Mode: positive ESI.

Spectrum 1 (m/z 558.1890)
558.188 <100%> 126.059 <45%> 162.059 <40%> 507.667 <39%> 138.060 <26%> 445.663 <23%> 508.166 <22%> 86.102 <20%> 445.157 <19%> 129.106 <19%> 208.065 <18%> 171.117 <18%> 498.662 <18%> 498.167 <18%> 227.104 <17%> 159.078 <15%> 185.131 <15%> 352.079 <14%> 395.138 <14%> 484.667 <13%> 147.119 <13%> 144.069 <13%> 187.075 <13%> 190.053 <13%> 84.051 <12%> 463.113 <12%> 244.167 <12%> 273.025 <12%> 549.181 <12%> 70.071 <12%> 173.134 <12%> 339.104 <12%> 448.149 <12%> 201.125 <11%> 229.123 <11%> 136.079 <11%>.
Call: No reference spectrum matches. No confident formula. Neutral losses: C2H4O2 to 498.167. RT 160 s.

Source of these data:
Organism or sample type: Mus musculus
Instrument: impact
Material: feces
Treatment: uninfected control
Infection phase: post
Extract: 50% methanol
Method: LC-MS C18 positive ESI, maXis Impact
Time: day 49 post-infection
Latitude and longitude as deposited: 32.84 N, 117.26 W
Health: healthy
